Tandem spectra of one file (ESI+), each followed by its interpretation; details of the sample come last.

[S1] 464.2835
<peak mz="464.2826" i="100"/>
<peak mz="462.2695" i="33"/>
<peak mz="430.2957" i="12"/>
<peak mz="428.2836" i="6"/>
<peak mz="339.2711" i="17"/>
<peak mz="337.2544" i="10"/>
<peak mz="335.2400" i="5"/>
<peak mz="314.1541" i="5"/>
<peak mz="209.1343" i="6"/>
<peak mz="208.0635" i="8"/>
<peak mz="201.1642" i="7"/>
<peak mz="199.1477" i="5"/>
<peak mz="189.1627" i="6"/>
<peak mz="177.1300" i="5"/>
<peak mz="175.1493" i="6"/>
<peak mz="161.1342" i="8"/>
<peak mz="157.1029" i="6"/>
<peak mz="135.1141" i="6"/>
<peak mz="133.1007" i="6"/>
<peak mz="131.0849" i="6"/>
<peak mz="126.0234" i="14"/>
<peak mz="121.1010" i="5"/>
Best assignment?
Tentative composition C26H42NO4S+. Eluted at 4.7 min.

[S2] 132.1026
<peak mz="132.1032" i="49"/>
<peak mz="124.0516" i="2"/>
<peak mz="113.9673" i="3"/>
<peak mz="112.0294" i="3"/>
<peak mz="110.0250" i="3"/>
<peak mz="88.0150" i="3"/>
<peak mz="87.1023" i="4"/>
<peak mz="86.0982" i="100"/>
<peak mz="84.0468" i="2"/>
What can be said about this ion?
Composition C6H14NO2+; not identified further. A better scan would help confirm this. Eluted at 4.9 min.

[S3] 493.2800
<peak mz="493.2800" i="15"/> C27H41O8+ precursor
<peak mz="478.2654" i="9"/>
<peak mz="460.2430" i="12"/>
<peak mz="337.2547" i="8"/> C24H33O+ (C3H8O7 lost)
<peak mz="335.2560" i="32"/>
<peak mz="318.2484" i="18"/>
<peak mz="317.2492" i="92"/> C21H33O2+ (C6H8O6 lost)
<peak mz="300.2410" i="16"/>
<peak mz="299.2364" i="100"/> C21H31O+ (C6H10O7 lost)
<peak mz="281.2275" i="30"/> C21H29+
<peak mz="271.2037" i="16"/>
<peak mz="253.1600" i="9"/> C18H21O+
<peak mz="227.1436" i="7"/> C16H19O+
<peak mz="213.1637" i="8"/> C16H21+
<peak mz="185.1328" i="10"/> C14H17+
<peak mz="159.1184" i="6"/> C12H15+
<peak mz="149.1342" i="7"/>
<peak mz="145.1042" i="12"/>
<peak mz="135.1180" i="7"/> C10H15+
<peak mz="126.0227" i="8"/>
<peak mz="111.0816" i="11"/> C7H11O+
<peak mz="86.0986" i="10"/>
What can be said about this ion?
Tentative composition C27H41O8+. Eluted at 4.9 min.

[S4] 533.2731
<peak mz="533.2721" i="100"/> C27H42NaO9+ precursor
<peak mz="531.2996" i="2"/>
<peak mz="531.2744" i="2"/>
<peak mz="530.7582" i="2"/>
<peak mz="530.2670" i="5"/>
<peak mz="527.3011" i="2"/>
<peak mz="516.2723" i="2"/>
<peak mz="440.6700" i="1"/>
<peak mz="433.2405" i="2"/> C19H38NaO9+ (C8H4 lost)
<peak mz="359.2415" i="2"/> C17H36NaO6+ (C10H6O3 lost)
<peak mz="358.2441" i="6"/>
<peak mz="357.2414" i="26"/> C21H34NaO3+ (C6H8O6 lost)
<peak mz="337.2547" i="2"/> C24H33O+ (C3H9NaO8 lost)
<peak mz="319.2491" i="2"/> C17H35O5+
<peak mz="281.2270" i="3"/> C21H29+
<peak mz="253.1946" i="1"/>
<peak mz="213.1637" i="3"/> C16H21+
<peak mz="211.1491" i="2"/> C16H19+
<peak mz="179.0466" i="1"/> C11H8NaO+
<peak mz="157.0999" i="2"/>
<peak mz="129.1013" i="2"/>
<peak mz="120.0825" i="2"/>
Which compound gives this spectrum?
Tentative composition C27H42NaO9+. Eluted at 4.9 min.

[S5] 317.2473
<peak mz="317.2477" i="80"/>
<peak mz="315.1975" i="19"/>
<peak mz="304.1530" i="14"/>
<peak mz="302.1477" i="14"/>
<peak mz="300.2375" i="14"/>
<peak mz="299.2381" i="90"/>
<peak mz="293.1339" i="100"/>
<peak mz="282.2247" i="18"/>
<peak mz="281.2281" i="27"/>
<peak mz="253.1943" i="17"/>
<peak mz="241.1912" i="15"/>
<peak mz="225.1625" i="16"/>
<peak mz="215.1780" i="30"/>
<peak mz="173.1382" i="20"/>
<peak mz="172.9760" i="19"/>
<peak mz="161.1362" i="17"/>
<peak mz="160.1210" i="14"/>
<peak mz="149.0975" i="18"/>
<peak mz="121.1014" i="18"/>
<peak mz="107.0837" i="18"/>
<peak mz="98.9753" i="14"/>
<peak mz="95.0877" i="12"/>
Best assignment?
Composition C21H33O2+; not identified further. Some main peaks are unassigned, so the spectrum may be mixed. Eluted at 4.9 min.

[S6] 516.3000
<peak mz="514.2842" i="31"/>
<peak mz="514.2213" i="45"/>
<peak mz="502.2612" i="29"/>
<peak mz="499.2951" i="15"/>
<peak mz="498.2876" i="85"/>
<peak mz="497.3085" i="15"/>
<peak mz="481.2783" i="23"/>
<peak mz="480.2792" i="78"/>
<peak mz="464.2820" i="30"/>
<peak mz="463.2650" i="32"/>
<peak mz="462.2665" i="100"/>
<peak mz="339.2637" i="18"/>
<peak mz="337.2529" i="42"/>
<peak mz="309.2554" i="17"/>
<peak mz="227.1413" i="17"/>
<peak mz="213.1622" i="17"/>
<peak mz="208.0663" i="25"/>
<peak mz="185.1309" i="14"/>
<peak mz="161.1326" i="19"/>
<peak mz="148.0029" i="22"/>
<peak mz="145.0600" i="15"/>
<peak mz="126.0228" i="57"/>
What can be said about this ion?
Composition C26H46NO7S+; not identified further. Eluted at 4.9 min.

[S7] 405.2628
<peak mz="405.2618" i="14"/> C24H37O5+ precursor
<peak mz="403.2858" i="10"/>
<peak mz="389.2671" i="7"/>
<peak mz="388.2554" i="19"/>
<peak mz="387.2531" i="100"/> C24H35O4+ (H2O lost)
<peak mz="371.2604" i="10"/>
<peak mz="370.2456" i="9"/>
<peak mz="369.2430" i="19"/> C24H33O3+ (2 H2O lost)
<peak mz="367.1551" i="4"/>
<peak mz="353.2455" i="18"/>
<peak mz="351.2321" i="23"/> C24H31O2+ (3 H2O lost)
<peak mz="333.2186" i="9"/>
<peak mz="327.2321" i="6"/> C22H31O2+ (C2H6O3 lost)
<peak mz="323.2416" i="6"/>
<peak mz="305.2305" i="4"/>
<peak mz="303.1752" i="4"/>
<peak mz="259.1706" i="5"/> C17H23O2+ (C7H14O3 lost)
<peak mz="227.1404" i="5"/>
<peak mz="213.1296" i="6"/>
<peak mz="211.1472" i="6"/>
<peak mz="180.1013" i="8"/>
<peak mz="159.0806" i="4"/> C11H11O+
Annotation?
Composition C24H37O5+; not identified further. A better scan would help confirm this. Eluted at 4.9 min.

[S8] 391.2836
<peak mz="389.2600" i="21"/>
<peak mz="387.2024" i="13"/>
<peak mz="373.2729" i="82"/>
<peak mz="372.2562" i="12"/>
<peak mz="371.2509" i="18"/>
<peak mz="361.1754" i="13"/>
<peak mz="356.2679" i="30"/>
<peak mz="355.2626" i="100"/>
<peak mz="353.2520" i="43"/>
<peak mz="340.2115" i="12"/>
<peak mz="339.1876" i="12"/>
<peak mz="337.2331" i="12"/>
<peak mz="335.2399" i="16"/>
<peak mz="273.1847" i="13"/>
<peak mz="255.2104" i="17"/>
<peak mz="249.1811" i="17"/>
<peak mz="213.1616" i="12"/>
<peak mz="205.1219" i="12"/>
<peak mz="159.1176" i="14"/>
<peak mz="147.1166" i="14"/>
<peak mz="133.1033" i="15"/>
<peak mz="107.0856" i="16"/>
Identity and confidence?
Composition C24H39O4+; not identified further. Eluted at 5.0 min.

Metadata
Organism or sample type: Mus musculus
Instrument: maXis
This injection: method: reverse phase C18, ESI positive, maXis Impact HD; strain: C57Bl/6; genotype: Cd8a knockout; time: 11 months; health: SI, NASH, obese, CD8KO; treatment: high-fat diet; extract: ethanol-water (9:1); antibiotics: none; material: feces
Study: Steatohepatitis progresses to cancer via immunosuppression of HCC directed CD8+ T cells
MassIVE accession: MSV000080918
